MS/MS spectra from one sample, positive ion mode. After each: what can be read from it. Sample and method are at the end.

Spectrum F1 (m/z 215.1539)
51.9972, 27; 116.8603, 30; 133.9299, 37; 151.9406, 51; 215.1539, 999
Ion formula probably C14H19N2+. RT 10.3 min.

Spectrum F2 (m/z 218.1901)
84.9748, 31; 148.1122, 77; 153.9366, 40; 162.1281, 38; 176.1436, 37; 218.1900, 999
Ion C15H24N+, likely [M+H]+ of C15H23N; structure open. Confidence 0.80. RT 10.3 min.
Assigned peaks: 148.1122: C10H14N+ (loss of C5H10) | 162.1281: C11H16N+ (loss of C4H8) | 176.1436: C12H18N+ (loss of C3H6) | 218.1900: precursor
Structure candidates for C15H23N [M+H]+, most likely first: 0.34 3,5,5,8,8-pentamethyl-6,7-dihydronaphthalen-2-amine, Cc1cc2c(cc1N)C(C)(C)CCC2(C)C | 0.04 2,6-di(propan-2-yl)-N-prop-2-enylaniline, C=CCNc1c(C(C)C)cccc1C(C)C | 0.03 Myrmicarin 217, CCCc1c(CC)c2n3c1CCC3CCC2 | 0.59 something else

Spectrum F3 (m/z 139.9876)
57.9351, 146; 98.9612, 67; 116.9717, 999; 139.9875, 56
Likely inorganic or metal-containing ion. Confidence 0.80. RT 10.3 min.

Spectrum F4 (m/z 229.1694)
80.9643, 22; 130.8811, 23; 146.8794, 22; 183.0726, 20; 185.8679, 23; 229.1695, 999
Ion formula probably C15H21N2+. A better scan would help confirm this. RT 10.3 min.

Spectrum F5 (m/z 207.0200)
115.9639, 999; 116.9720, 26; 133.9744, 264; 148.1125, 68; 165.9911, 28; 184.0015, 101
Likely inorganic or metal-containing ion. A better scan would help confirm this. Confidence 0.78. RT 10.4 min.

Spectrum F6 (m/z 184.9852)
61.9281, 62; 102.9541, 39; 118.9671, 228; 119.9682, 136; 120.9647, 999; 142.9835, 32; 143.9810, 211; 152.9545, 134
Likely inorganic or metal-containing ion. Confidence 0.80. RT 10.4 min.

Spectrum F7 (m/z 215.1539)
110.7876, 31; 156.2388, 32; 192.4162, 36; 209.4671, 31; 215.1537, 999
Ion formula probably C14H19N2+. A better scan would help confirm this. RT 10.4 min.

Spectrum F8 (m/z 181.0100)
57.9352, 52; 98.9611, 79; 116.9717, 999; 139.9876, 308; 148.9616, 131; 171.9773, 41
Likely inorganic or metal-containing ion. Confidence 0.80. RT 10.4 min.

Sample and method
Organism or sample type: Rattus
Instrument: Q Exactive
Preparation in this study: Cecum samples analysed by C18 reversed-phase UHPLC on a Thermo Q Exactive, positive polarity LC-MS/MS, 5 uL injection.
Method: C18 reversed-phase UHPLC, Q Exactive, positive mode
Material: cecum
Dataset: SEED - Rat Cecum
